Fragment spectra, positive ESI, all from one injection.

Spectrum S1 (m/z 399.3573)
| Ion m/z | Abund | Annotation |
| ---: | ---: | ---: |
| 49.0708 | 0.06 |  |
| 84.0801 | 0.60 | C5H10N+ |
| 85.0848 | 0.13 |  |
| 95.0856 | 0.13 | C7H11+ |
| 96.0861 | 0.06 |  |
| 109.0661 | 0.06 |  |
| 109.1014 | 0.11 | C8H13+ |
| 111.1164 | 0.10 | C8H15+ |
| 115.9579 | 0.06 |  |
| 128.1639 | 0.07 |  |
| 129.1025 | 0.32 | C6H13N2O+ |
| 130.0863 | 1.00 | C6H12NO2+ |
| 135.1153 | 0.12 |  |
| 147.1132 | 0.31 | C6H15N2O2+ |
| 159.0762 | 0.33 | C6H11N2O3+ |
| 160.0875 | 0.07 |  |
| 171.1248 | 0.06 |  |
| 199.1488 | 0.08 | C15H19+ |
| 202.1618 | 0.06 |  |
| 240.2093 | 0.08 |  |
| 249.0108 | 0.06 |  |
| 263.9405 | 0.06 |  |
| 270.2794 | 0.10 | C17H36NO+ |
| 283.8982 | 0.06 |  |
| 296.2946 | 0.46 | C19H38NO+ |
| 334.2960 | 0.06 |  |
| 336.3235 | 0.07 | C22H42NO+ loss of CH5NO2 |
| 339.1988 | 0.06 |  |
| 343.2823 | 0.06 |  |
| 357.1501 | 0.11 |  |
| 363.3394 | 0.07 |  |
| 379.3132 | 0.14 |  |
| 380.3187 | 0.11 |  |
| 381.3240 | 0.08 |  |
| 397.1963 | 0.17 |  |
| 399.3584 | 0.36 | precursor |
Interpretation: C23H47N2O3+; most likely C23H46N2O3 as [M+H]+. No structure assigned. Retention time: 6.4 min.

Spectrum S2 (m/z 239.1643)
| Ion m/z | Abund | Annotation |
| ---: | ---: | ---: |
| 71.0154 | 0.02 |  |
| 81.0359 | 0.02 |  |
| 82.0412 | 0.02 |  |
| 91.0526 | 0.05 |  |
| 94.0444 | 0.04 |  |
| 95.0480 | 0.05 | C6H7O+ |
| 95.0840 | 0.02 |  |
| 97.0289 | 0.04 | C5H5O2+ |
| 105.0663 | 0.03 |  |
| 108.0531 | 0.02 |  |
| 109.0317 | 0.02 |  |
| 109.0626 | 0.06 |  |
| 111.0053 | 0.02 |  |
| 111.0414 | 0.07 |  |
| 112.0502 | 0.03 |  |
| 116.0504 | 0.02 |  |
| 119.0867 | 0.04 |  |
| 123.0842 | 0.03 |  |
| 123.1167 | 0.05 | C9H15+ |
| 125.0214 | 0.04 |  |
| 127.0385 | 0.06 | C6H7O3+ |
| 137.0571 | 0.03 |  |
| 137.0959 | 0.03 | C9H13O+ |
| 140.0459 | 0.31 | C7H8O3+• |
| 141.0505 | 0.04 |  |
| 147.0775 | 0.03 |  |
| 153.0535 | 0.12 | C8H9O3+ loss of C6H14 |
| 154.0627 | 0.03 |  |
| 156.0859 | 0.03 |  |
| 164.0836 | 0.03 |  |
| 168.0054 | 0.02 |  |
| 183.0968 | 0.02 |  |
| 193.1601 | 0.02 |  |
| 211.1142 | 0.02 |  |
| 211.1694 | 0.03 | C13H23O2+ loss of CO |
| 239.1639 | 1.00 | precursor |
Interpretation: Tentative composition C14H23O3+. Retention time: 6.6 min.
Structure candidates for C14H22O3 [M+H]+, most likely first: Violapyrone C, CCC(C)CCCCc1cc(O)c(C)c(=O)o1, p=0.10; CC1(C)CC2C(=O)CC(O)C3OC3(C)CCC21, p=0.05; 6-butyl-4-hydroxy-3-pentylpyran-2-one, CCCCCc1c(O)cc(CCCC)oc1=O, p=0.04; none of these, p=0.81

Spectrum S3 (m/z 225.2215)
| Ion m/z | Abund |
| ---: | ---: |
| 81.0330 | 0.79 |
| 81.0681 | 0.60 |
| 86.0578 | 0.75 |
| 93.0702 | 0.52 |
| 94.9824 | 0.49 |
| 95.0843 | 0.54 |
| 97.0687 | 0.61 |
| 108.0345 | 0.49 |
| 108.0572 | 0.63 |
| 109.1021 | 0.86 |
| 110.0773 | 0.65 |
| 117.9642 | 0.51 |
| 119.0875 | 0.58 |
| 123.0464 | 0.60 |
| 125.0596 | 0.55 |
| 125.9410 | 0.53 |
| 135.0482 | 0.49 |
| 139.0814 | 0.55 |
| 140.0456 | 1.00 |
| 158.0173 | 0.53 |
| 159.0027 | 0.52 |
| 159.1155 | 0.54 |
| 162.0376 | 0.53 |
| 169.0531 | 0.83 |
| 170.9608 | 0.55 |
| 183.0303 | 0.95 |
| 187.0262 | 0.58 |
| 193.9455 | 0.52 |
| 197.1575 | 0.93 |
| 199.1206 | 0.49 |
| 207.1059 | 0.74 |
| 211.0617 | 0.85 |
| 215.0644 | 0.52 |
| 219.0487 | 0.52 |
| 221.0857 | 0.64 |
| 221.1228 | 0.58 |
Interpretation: Tentative composition C15H29O+. The call may need more than this one scan. Much of the strong signal is not assigned to this ion. Retention time: 6.3 min.

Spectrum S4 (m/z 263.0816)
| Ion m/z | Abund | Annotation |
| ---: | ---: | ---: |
| 140.0494 | 0.31 | C10H6N+ |
| 141.0535 | 0.06 |  |
| 167.0610 | 1.00 | C11H7N2+ loss of C5H4O2 |
| 168.0634 | 0.15 |  |
| 185.0710 | 0.61 |  |
| 186.0734 | 0.09 |  |
| 195.0546 | 0.04 |  |
Interpretation: Tentatively furan-2-yl(9H-pyrido[3,4-b]indol-1-yl)methanone, O=C(c1ccco1)c1nccc2c1[nH]c1ccccc12 (C16H10N2O2, [M+H]+). Retention time: 5.9 min.
Structure candidates for C16H10N2O2 [M+H]+, most likely first: furan-2-yl(9H-pyrido[3,4-b]indol-1-yl)methanone, O=C(c1ccco1)c1nccc2c1[nH]c1ccccc12, p=0.66; furan-2-yl(pyrrolo[1,2-a]quinoxalin-4-yl)methanone, O=C(c1ccco1)c1nc2ccccc2n2cccc12, p=0.03; none of these, p=0.31

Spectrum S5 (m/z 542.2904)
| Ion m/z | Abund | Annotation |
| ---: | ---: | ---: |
| 84.0448 | 0.06 | C4H6NO+ |
| 93.0702 | 0.05 | C7H9+ |
| 96.0428 | 0.05 | C3H7NNaO+ |
| 98.0564 | 0.06 |  |
| 99.0432 | 0.05 | C5H7O2+ |
| 120.0788 | 0.07 | C6H11NNa+ |
| 123.1192 | 0.05 |  |
| 126.0542 | 0.18 | C6H8NO2+ |
| 144.0654 | 0.19 | C6H10NO3+ |
| 153.9202 | 0.05 |  |
| 157.0088 | 0.31 |  |
| 184.0557 | 0.07 |  |
| 261.0769 | 0.05 | C14H13O5+ |
| 308.2594 | 0.06 | C19H34NO2+ |
| 320.2610 | 0.06 |  |
| 321.2582 | 0.06 | C24H33+ |
| 321.3924 | 0.05 |  |
| 322.2045 | 0.11 |  |
| 338.8837 | 0.07 |  |
| 340.2089 | 0.07 | C16H31NNaO5+ |
| 352.2681 | 0.05 | C17H38NO6+ |
| 354.9184 | 0.06 |  |
| 359.1441 | 0.05 |  |
| 368.8876 | 0.06 |  |
| 390.2564 | 0.08 |  |
| 398.2257 | 0.05 |  |
| 401.3578 | 0.05 |  |
| 408.2731 | 0.80 |  |
| 409.2707 | 0.24 |  |
| 410.2785 | 0.07 |  |
| 421.2117 | 0.05 |  |
| 425.2358 | 0.05 | C19H37O10+ |
| 426.2821 | 0.24 |  |
| 438.2093 | 0.06 |  |
| 457.0847 | 0.05 |  |
| 542.2927 | 1.00 | precursor |
Interpretation: C25H45NNaO10+; most likely C25H45NO10 as [M+Na]+. No structure assigned. This ion alone may not settle the call. Retention time: 5.9 min.

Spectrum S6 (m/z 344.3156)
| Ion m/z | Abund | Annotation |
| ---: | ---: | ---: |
| 84.0685 | 0.07 |  |
| 88.0740 | 0.14 |  |
| 93.0703 | 0.06 | C7H9+ |
| 95.0835 | 0.07 |  |
| 106.0860 | 0.24 | C4H12NO2+ |
| 107.0862 | 0.05 | C8H11+ |
| 109.0993 | 0.07 |  |
| 109.1180 | 0.09 |  |
| 121.0896 | 0.05 |  |
| 133.1055 | 0.06 |  |
| 165.1320 | 0.05 |  |
| 181.0289 | 0.06 |  |
| 210.1852 | 0.06 |  |
| 212.1177 | 0.06 |  |
| 219.1586 | 0.05 |  |
| 248.9449 | 0.06 |  |
| 255.0860 | 0.07 |  |
| 256.0903 | 0.05 |  |
| 273.0674 | 0.06 |  |
| 274.8771 | 0.06 |  |
| 275.1079 | 0.06 |  |
| 282.8976 | 0.06 |  |
| 283.2253 | 0.05 |  |
| 283.2627 | 1.00 | C18H35O2+ loss of C2H7NO |
| 284.2643 | 0.21 |  |
| 285.2767 | 0.06 | C18H37O2+ loss of C2H5NO |
| 286.9409 | 0.06 |  |
| 297.3004 | 0.09 |  |
| 302.9237 | 0.06 |  |
| 316.2105 | 0.06 |  |
| 330.2303 | 0.05 |  |
| 338.9096 | 0.07 |  |
| 342.2407 | 0.08 |  |
| 342.2849 | 0.05 |  |
| 342.3658 | 0.06 |  |
| 344.3199 | 0.05 |  |
Interpretation: C20H42NO3+; most likely C20H41NO3 as [M+H]+. No structure assigned. Likely class: Fatty Acyls. Retention time: 6.7 min.
Structure candidates for C20H41NO3 [M+H]+, most likely first: N,N-bis(2-hydroxyethyl)hexadecanamide, CCCCCCCCCCCCCCCC(=O)N(CCO)CCO, p=0.44; none of these, p=0.56

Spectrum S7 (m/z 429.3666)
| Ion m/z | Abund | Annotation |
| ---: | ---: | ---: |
| 88.0746 | 0.04 | C4H10NO+ |
| 97.1008 | 0.04 | C7H13+ |
| 98.0229 | 0.02 |  |
| 98.0597 | 0.03 | C5H8NO+ |
| 107.0822 | 0.02 |  |
| 109.1014 | 0.02 | C8H13+ |
| 112.0748 | 0.05 | C6H10NO+ |
| 114.0520 | 0.05 |  |
| 114.0902 | 0.04 | C6H12NO+ |
| 116.0701 | 0.55 | C5H10NO2+ |
| 117.0742 | 0.02 |  |
| 119.0837 | 0.05 |  |
| 121.0998 | 0.03 |  |
| 133.0652 | 0.13 | C9H9O+ |
| 135.0794 | 0.02 |  |
| 158.0807 | 0.34 | C7H12NO3+ |
| 159.0845 | 0.02 |  |
| 175.1424 | 0.03 |  |
| 217.1518 | 0.04 |  |
| 219.2118 | 0.03 | C16H27+ |
| 237.2241 | 0.06 |  |
| 238.2246 | 0.02 |  |
| 254.2498 | 0.06 |  |
| 272.2583 | 0.03 | C16H34NO2+ |
| 306.2796 | 0.04 |  |
| 308.2907 | 0.04 |  |
| 310.0962 | 0.02 |  |
| 326.3053 | 0.05 | C20H40NO2+ |
| 352.2841 | 0.25 | C21H38NO3+ loss of C3H11NO |
| 353.2861 | 0.12 |  |
| 354.2926 | 0.04 |  |
| 370.2937 | 0.49 | C21H40NO4+ loss of C3H9N |
| 371.2956 | 0.14 |  |
| 386.3744 | 0.03 |  |
| 411.3532 | 0.02 |  |
| 429.3680 | 1.00 | precursor |
Interpretation: Tentative composition C24H49N2O4+. Likely class: Carboxylic acids and derivatives. Retention time: 5.8 min.

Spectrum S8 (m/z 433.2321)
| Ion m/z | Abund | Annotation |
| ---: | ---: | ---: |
| 81.0682 | 0.03 |  |
| 85.0997 | 0.04 |  |
| 86.1021 | 0.03 |  |
| 89.0601 | 0.03 | C4H9O2+ |
| 95.0853 | 0.06 | C7H11+ |
| 109.1029 | 0.05 |  |
| 123.1159 | 0.03 | C9H15+ |
| 125.1348 | 0.03 |  |
| 133.1078 | 0.04 |  |
| 134.9807 | 0.17 | CH5NaO4P+ |
| 137.1355 | 0.03 |  |
| 139.1120 | 0.04 | C9H15O+ |
| 147.0631 | 0.03 |  |
| 147.1234 | 0.03 |  |
| 150.9505 | 0.03 |  |
| 176.9938 | 0.05 |  |
| 209.0200 | 0.18 |  |
| 234.8904 | 0.03 |  |
| 239.1106 | 0.03 |  |
| 243.2252 | 0.05 |  |
| 263.0627 | 0.03 |  |
| 292.8982 | 0.03 |  |
| 299.2569 | 0.55 | C18H35O3+ |
| 300.2616 | 0.03 |  |
| 304.1740 | 0.03 |  |
| 315.1298 | 0.03 |  |
| 320.1288 | 0.03 |  |
| 333.1992 | 0.03 |  |
| 339.2491 | 0.10 | C18H36NaO4+ loss of CH3O3P |
| 393.1710 | 0.03 |  |
| 401.2059 | 0.05 | C18H35NaO6P+ loss of CH4O |
| 402.2032 | 0.04 |  |
| 406.2356 | 0.03 |  |
| 413.2812 | 0.03 |  |
| 415.2172 | 0.05 |  |
| 433.2325 | 1.00 | precursor |
Interpretation: A weak lead: LPA 16:0, C19H39O7P, [M+Na]+. Retention time: 6.7 min.

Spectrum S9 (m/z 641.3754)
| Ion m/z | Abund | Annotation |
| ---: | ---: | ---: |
| 81.0701 | 0.05 | C6H9+ |
| 85.0283 | 0.05 | C4H5O2+ |
| 95.0844 | 0.07 | C7H11+ |
| 97.1014 | 0.04 | C7H13+ |
| 109.1007 | 0.09 | C8H13+ |
| 111.1165 | 0.06 | C8H15+ |
| 123.1157 | 0.05 | C9H15+ |
| 125.1322 | 0.05 | C9H17+ |
| 127.0371 | 0.04 |  |
| 137.1324 | 0.11 | C10H17+ |
| 145.0487 | 0.09 | C6H9O4+ |
| 151.1474 | 0.07 | C11H19+ |
| 207.2100 | 0.11 | C15H27+ |
| 225.2205 | 0.17 | C15H29O+ |
| 243.2314 | 0.09 | C15H31O2+ |
| 244.2340 | 0.06 |  |
| 299.2573 | 1.00 | C18H35O3+ |
| 299.3136 | 0.03 |  |
| 300.2608 | 0.23 |  |
| 301.2641 | 0.03 |  |
| 317.2673 | 0.17 | C18H37O4+ |
| 318.2680 | 0.04 |  |
| 343.1293 | 0.04 |  |
Interpretation: Tentative composition C30H57O14+. Retention time: 6.1 min.

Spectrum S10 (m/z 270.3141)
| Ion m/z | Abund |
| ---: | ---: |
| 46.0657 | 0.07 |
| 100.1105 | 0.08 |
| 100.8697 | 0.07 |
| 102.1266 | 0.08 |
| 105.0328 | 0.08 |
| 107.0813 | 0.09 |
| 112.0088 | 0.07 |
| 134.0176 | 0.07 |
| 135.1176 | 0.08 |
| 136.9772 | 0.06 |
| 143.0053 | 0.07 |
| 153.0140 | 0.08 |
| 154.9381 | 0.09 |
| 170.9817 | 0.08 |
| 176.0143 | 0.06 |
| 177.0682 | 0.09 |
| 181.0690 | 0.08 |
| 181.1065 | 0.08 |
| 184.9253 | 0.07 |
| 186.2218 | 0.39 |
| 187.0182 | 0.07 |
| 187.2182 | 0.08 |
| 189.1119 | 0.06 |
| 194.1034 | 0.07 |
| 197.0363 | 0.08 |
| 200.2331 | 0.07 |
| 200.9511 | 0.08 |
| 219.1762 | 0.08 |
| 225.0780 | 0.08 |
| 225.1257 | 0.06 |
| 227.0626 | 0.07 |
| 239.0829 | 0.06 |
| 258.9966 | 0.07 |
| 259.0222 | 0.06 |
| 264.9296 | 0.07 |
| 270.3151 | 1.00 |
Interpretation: The ion is C18H40N+. A better scan would help confirm this. Retention time: 6.1 min.

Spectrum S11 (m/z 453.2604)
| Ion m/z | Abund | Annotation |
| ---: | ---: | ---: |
| 64.0644 | 0.08 |  |
| 77.0367 | 0.06 |  |
| 89.0581 | 0.07 |  |
| 95.0858 | 0.26 | C7H11+ |
| 98.9837 | 0.42 | H4O4P+ |
| 109.0970 | 0.11 |  |
| 110.1064 | 0.06 |  |
| 119.0826 | 0.07 |  |
| 123.1145 | 0.12 |  |
| 137.1307 | 0.07 |  |
| 138.1335 | 0.07 |  |
| 155.0105 | 1.00 | C3H8O5P+ |
| 159.1429 | 0.06 |  |
| 163.1172 | 0.08 |  |
| 165.1649 | 0.12 |  |
| 177.0865 | 0.08 |  |
| 185.0116 | 0.08 |  |
| 203.0220 | 0.08 |  |
| 223.0037 | 0.07 |  |
| 233.1171 | 0.06 | C14H17O3+ |
| 243.2309 | 0.11 | C15H31O2+ |
| 245.1202 | 0.07 |  |
| 251.0977 | 0.08 |  |
| 253.1178 | 0.06 |  |
| 291.1211 | 0.07 | C9H24O8P+ |
| 292.1104 | 0.07 |  |
| 299.2563 | 0.92 | C18H35O3+ |
| 300.2646 | 0.15 |  |
| 300.9198 | 0.07 |  |
| 322.1196 | 0.06 |  |
| 328.0046 | 0.07 |  |
| 354.8245 | 0.07 |  |
| 378.3512 | 0.08 |  |
| 386.8078 | 0.06 |  |
| 405.1620 | 0.07 |  |
| 435.3216 | 0.07 |  |
Interpretation: Tentative composition C21H42O8P+. Retention time: 6.3 min.

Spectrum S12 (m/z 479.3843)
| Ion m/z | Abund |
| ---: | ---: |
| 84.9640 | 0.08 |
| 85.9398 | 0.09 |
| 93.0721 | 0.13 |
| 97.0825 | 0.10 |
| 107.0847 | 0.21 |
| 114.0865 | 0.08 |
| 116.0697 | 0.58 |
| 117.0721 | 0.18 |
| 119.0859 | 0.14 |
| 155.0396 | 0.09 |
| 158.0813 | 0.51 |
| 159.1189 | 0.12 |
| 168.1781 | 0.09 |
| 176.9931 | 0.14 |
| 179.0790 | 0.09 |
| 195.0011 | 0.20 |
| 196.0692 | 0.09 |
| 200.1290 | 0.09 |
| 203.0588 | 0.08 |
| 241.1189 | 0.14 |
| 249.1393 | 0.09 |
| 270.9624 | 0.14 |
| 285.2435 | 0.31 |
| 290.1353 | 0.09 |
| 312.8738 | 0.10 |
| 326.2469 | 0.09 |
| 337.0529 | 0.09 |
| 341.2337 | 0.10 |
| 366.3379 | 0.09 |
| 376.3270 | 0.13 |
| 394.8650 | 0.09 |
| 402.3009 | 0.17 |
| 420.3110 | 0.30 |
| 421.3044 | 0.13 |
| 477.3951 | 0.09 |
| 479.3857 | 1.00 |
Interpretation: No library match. Tentative formulas, best first: C28H51N2O4+ 0.54. The first would be C28H50N2O4 as [M+H]+. Assuming C28H51N2O4+: assigned ions: 421.3044 C24H41N2O4+, 420.3110 C25H42NO4+, 402.3009 C25H40NO3+, 366.3379 C23H44NO2+, 285.2435 C17H33O3+, 241.1189 C11H17N2O4+, 200.1290 C10H18NO3+, 158.0813 C7H12NO3+, 119.0859 C9H11+, 116.0697 C5H10NO2+, 107.0847 C8H11+. Precursor loses C3H9N to 420.3110. Retention time: 6.0 min.

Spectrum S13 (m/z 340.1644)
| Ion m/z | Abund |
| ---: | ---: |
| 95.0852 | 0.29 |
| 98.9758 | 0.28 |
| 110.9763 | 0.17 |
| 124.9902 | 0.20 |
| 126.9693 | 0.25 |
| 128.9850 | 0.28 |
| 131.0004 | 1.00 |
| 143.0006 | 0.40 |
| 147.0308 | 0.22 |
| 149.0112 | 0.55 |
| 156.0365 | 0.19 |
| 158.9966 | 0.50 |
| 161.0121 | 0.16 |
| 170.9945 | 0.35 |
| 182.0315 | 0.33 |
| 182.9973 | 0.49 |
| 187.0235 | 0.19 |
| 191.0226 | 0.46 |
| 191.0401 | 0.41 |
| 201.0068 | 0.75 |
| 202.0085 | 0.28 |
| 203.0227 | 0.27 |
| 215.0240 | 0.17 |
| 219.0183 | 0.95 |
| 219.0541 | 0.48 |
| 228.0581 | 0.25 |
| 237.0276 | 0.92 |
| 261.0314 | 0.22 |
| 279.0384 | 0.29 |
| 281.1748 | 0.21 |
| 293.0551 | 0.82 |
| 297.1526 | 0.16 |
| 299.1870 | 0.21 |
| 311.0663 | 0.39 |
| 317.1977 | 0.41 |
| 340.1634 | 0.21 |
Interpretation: Probably not a sample metabolite as such: calcium adduct ion, CaC12H30NO7+. Retention time: 6.1 min.

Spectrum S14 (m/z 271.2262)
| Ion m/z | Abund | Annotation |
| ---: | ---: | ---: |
| 77.0368 | 0.10 |  |
| 79.0564 | 0.13 |  |
| 83.0835 | 0.17 |  |
| 85.0648 | 0.10 | C5H9O+ |
| 91.0540 | 0.08 | C7H7+ |
| 93.0685 | 0.09 |  |
| 95.0844 | 1.00 | C7H11+ |
| 96.0910 | 0.10 |  |
| 103.0638 | 0.09 |  |
| 107.0858 | 0.11 | C8H11+ |
| 109.0785 | 0.08 |  |
| 109.1004 | 0.79 | C8H13+ |
| 110.1015 | 0.12 |  |
| 114.0971 | 0.09 |  |
| 121.1005 | 0.09 | C9H13+ |
| 123.1187 | 0.19 |  |
| 124.1228 | 0.10 |  |
| 126.0593 | 0.12 |  |
| 127.1150 | 0.08 |  |
| 133.1020 | 0.11 | C10H13+ |
| 137.0982 | 0.09 |  |
| 137.1335 | 0.12 |  |
| 137.1541 | 0.09 |  |
| 138.1290 | 0.09 |  |
| 145.0211 | 0.10 |  |
| 147.0101 | 0.10 |  |
| 155.0891 | 0.12 |  |
| 169.1230 | 0.10 | C10H17O2+ |
| 170.9583 | 0.09 |  |
| 178.8955 | 0.11 |  |
| 183.1034 | 0.10 |  |
| 207.2095 | 0.09 | C15H27+ loss of CH2O2 + H2O |
| 214.0707 | 0.09 |  |
| 237.0293 | 0.20 |  |
| 240.0918 | 0.09 |  |
| 266.9103 | 0.10 |  |
Interpretation: Tentative composition C16H31O3+. Retention time: 6.3 min.
Structure candidates for C16H30O3 [M+H]+, most likely first: Malyngolide, CCCCCCCCCC1(CO)CCC(C)C(=O)O1, p=0.10; 6-hydroxy-2,6,10-trimethyltridec-9-enoic acid, CCCC(C)=CCCC(C)(O)CCCC(C)C(=O)O, p=0.10; none of these, p=0.80

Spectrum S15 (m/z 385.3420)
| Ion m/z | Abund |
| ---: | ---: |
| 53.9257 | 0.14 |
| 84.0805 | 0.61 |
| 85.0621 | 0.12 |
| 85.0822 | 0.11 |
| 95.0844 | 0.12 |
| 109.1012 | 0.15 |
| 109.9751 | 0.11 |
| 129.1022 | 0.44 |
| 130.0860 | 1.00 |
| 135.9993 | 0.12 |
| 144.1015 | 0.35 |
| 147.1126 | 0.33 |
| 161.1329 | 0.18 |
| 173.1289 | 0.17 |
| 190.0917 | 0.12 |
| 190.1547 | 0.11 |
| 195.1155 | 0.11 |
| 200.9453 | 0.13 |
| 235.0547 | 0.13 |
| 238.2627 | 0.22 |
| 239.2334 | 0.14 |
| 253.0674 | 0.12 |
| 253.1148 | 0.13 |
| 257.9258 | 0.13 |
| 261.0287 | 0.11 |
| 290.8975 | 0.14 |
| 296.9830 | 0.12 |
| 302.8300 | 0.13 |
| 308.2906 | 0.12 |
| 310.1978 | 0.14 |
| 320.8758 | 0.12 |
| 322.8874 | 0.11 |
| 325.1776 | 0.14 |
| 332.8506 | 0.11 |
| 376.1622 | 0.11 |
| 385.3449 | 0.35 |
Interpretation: [M+H]+ of C22H44N2O3; a weak lead is Lys-C16:0, CCCCCCCCCCCCCCCC(=O)NC(CCCCN)C(=O)O or something close to it. Retention time: 6.2 min.

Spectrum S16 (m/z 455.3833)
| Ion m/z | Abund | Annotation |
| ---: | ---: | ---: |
| 47.0259 | 0.03 |  |
| 95.0847 | 0.05 | C7H11+ |
| 97.1012 | 0.03 | C7H13+ |
| 107.0854 | 0.04 | C8H11+ |
| 112.0754 | 0.05 | C6H10NO+ |
| 114.0548 | 0.03 | C5H8NO2+ |
| 116.0703 | 0.39 | C5H10NO2+ |
| 117.0744 | 0.04 |  |
| 123.1156 | 0.04 |  |
| 129.1040 | 0.03 |  |
| 133.1055 | 0.03 |  |
| 140.0679 | 0.03 |  |
| 142.0488 | 0.03 | C6H8NO3+ |
| 147.1113 | 0.03 |  |
| 149.0999 | 0.03 |  |
| 155.0130 | 0.03 |  |
| 158.0820 | 0.28 | C7H12NO3+ |
| 177.0910 | 0.03 | C11H13O2+ |
| 203.1778 | 0.03 |  |
| 205.0882 | 0.03 |  |
| 217.1527 | 0.05 |  |
| 229.1267 | 0.03 |  |
| 233.1994 | 0.03 |  |
| 263.2416 | 0.07 |  |
| 280.2648 | 0.03 | C18H34NO+ |
| 285.2393 | 0.13 |  |
| 286.2472 | 0.03 |  |
| 332.2958 | 0.04 |  |
| 352.3228 | 0.03 | C22H42NO2+ |
| 378.3000 | 0.23 | C23H40NO3+ loss of C3H11NO |
| 379.3041 | 0.09 |  |
| 396.3100 | 0.40 | C23H42NO4+ loss of C3H9N |
| 397.3131 | 0.12 |  |
| 398.3174 | 0.04 |  |
| 409.2741 | 0.05 |  |
| 455.3839 | 1.00 | precursor |
Interpretation: Tentative composition C26H51N2O4+. A better scan would help confirm this. Retention time: 6.0 min.

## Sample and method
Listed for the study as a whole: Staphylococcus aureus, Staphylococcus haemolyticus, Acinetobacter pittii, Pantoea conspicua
Mass spectrometer: maXis
Sample metadata: material: bacterial isolate extract; method: C18 reversed phase, positive mode, maXis Impact; extract: 50% methanol
Dataset: Metabolome vs Metagenome Project
Accession: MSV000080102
